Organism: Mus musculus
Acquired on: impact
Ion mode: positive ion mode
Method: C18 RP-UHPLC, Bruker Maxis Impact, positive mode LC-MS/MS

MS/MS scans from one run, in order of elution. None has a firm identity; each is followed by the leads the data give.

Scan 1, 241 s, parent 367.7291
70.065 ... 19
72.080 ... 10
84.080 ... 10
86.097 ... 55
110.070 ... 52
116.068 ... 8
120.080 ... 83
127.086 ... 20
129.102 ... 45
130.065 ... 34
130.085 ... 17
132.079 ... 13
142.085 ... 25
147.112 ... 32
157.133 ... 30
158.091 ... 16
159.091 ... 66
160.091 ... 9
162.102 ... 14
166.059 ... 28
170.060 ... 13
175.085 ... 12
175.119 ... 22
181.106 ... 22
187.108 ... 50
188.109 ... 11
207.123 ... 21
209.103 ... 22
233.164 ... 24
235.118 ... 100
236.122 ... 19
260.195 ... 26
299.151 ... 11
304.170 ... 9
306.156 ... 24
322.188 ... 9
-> Small ions: 86.097 C5H12N+, 84.080 C5H10N+, 72.080 C4H10N+, 70.065 C4H8N+.

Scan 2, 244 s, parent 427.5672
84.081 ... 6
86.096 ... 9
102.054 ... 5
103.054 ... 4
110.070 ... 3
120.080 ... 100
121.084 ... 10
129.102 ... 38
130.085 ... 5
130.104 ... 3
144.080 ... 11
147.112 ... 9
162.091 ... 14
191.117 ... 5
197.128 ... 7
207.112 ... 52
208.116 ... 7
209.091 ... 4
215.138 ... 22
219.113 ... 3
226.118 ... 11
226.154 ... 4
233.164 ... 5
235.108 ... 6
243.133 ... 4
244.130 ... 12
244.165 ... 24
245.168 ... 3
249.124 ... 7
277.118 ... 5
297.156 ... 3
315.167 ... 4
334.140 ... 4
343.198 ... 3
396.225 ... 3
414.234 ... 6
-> Small ions: 102.054 C4H8NO2+, 86.096 C5H12N+, 84.081 C5H10N+.

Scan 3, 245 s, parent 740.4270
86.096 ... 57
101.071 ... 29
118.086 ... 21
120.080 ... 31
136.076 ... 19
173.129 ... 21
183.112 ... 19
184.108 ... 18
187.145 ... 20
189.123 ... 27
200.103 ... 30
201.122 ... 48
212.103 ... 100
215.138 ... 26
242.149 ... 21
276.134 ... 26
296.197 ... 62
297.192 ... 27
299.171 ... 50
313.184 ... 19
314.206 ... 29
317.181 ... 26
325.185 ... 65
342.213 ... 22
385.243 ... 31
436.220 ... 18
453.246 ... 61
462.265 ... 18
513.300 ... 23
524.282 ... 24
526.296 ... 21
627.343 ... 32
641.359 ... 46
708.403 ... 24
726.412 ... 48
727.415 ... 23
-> Mass differences fit CH4O to 708.403. Small ions: 118.086 C5H12NO2+, 101.071 C4H9N2O+, 86.096 C5H12N+.

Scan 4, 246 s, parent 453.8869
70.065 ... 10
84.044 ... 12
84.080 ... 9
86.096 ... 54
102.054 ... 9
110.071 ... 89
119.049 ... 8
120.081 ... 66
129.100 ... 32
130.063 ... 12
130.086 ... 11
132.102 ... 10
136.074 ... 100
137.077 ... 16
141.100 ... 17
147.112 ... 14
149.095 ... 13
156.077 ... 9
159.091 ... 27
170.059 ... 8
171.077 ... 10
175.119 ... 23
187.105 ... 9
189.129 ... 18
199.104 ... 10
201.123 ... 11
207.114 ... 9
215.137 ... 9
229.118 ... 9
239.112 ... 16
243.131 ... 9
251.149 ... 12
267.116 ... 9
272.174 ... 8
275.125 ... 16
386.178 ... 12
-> Small ions: 102.054 C4H8NO2+, 86.096 C5H12N+, 84.080 C5H10N+, 70.065 C4H8N+.

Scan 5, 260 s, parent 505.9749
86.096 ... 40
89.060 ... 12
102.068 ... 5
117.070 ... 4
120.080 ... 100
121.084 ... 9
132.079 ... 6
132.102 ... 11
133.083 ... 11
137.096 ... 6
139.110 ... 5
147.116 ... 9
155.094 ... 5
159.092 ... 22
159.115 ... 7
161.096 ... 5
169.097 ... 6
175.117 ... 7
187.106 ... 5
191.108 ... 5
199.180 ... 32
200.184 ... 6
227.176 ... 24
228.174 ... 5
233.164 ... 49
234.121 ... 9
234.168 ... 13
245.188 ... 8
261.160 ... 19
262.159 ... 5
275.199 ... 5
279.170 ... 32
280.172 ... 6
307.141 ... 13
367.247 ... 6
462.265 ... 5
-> Small ions: 89.060 C4H9O2+, 86.096 C5H12N+.

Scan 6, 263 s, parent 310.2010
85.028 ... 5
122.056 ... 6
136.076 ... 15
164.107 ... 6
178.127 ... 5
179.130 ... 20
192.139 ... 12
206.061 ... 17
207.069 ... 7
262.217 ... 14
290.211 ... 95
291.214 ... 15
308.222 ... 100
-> Best ion formula, uncertain: C17H28NO4+. This ion alone may not settle the call. Some main peaks are unassigned, so the spectrum may be mixed.

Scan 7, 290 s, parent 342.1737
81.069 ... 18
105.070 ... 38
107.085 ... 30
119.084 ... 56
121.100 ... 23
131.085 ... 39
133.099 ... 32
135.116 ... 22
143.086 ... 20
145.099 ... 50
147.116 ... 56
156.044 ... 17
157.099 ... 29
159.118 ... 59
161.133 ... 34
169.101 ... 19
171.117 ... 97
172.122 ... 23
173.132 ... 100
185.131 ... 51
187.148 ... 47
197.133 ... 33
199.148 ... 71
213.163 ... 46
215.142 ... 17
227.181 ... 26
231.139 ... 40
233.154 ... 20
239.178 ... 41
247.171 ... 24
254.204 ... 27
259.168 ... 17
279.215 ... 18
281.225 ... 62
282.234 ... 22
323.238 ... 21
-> Small ions: 161.133 C12H17+, 105.070 C8H9+. Ranked ion formulas (unconfirmed): C20H24NO4+ (85% of fragment height).

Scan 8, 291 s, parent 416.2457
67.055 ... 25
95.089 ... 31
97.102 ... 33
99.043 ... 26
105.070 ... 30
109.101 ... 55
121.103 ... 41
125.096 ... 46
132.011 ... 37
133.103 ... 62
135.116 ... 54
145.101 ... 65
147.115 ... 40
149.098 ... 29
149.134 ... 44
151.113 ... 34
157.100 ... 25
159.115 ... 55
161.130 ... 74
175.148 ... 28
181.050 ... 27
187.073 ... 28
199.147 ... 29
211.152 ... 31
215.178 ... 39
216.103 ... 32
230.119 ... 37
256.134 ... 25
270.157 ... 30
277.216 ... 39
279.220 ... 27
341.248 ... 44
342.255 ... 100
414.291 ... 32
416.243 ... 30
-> Small ions: 151.113 C10H15O+, 149.134 C11H17+, 121.103 C9H13+, 97.102 C7H13+.

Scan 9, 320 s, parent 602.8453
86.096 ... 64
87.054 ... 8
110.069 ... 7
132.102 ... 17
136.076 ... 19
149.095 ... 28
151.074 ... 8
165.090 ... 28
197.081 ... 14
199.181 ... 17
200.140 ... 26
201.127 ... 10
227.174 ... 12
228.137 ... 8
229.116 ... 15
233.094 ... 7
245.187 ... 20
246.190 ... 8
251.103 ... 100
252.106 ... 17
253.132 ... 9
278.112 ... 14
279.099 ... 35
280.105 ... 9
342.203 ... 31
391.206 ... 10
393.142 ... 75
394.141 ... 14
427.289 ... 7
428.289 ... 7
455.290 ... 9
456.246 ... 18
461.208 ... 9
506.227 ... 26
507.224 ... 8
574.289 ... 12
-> Small ions: 87.054 C3H7N2O+, 86.096 C5H12N+.

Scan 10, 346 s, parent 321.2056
81.070 ... 3
119.085 ... 4
137.097 ... 13 C9H13O+
165.092 ... 100 C10H13O2+
166.094 ... 10
187.149 ... 3
260.229 ... 3
-> [M+H]+ of C19H28O4; best candidate, uncertain: 5'-Carboxy-alpha-chromanol, Cc1c(C)c2c(c(C)c1O)CCC(C)(CCCC(C)C(=O)O)O2.
Possible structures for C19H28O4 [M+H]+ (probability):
- 5'-Carboxy-alpha-chromanol, Cc1c(C)c2c(c(C)c1O)CCC(C)(CCCC(C)C(=O)O)O2: 62%
- Cc1c(C)c2c(c(C)c1O)CCC(C)(CCC(=O)OC(C)C)O2: 5%
- something else: 33%

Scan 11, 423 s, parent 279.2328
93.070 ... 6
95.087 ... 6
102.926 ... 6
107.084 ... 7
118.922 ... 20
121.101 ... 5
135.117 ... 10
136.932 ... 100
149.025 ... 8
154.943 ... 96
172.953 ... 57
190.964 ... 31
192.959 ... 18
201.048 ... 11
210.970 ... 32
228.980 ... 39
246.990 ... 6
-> Likely inorganic or metal-containing ion.

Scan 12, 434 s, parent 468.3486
98.986 ... 3
149.014 ... 3
155.012 ... 7
267.166 ... 2
285.179 ... 3
294.318 ... 100 C20H40N+
295.320 ... 20
296.322 ... 3
303.189 ... 5
312.329 ... 20 C20H42NO+
313.330 ... 2
359.214 ... 2
392.297 ... 4
448.323 ... 5
449.325 ... 2
466.333 ... 10
-> Likely the lipid LPE O-18:0 (C23H50NO6P, [M+H]+).

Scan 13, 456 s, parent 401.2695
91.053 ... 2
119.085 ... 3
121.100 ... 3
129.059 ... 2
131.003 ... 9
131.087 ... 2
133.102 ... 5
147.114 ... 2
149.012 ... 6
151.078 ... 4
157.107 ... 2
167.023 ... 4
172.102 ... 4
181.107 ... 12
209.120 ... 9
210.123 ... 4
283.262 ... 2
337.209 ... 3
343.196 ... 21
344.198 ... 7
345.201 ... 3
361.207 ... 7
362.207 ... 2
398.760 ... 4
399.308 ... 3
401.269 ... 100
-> The ion is C23H38NaO4+. This ion alone may not settle the call.

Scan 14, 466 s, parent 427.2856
81.072 ... 4
83.051 ... 5
135.118 ... 4 C10H15+
151.077 ... 100 C9H11O2+
165.093 ... 7
307.192 ... 4 C18H27O4+
325.208 ... 13
326.212 ... 5
337.211 ... 6 C21H30NaO2+ (C4H10O2 lost)
343.218 ... 6
410.344 ... 9
425.292 ... 23
-> Best ion formula, uncertain: C25H40NaO4+. This ion alone may not settle the call.

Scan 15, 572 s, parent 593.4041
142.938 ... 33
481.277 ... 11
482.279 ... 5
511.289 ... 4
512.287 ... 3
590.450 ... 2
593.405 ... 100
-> Best ion formula, uncertain: C32H58NaO8+.
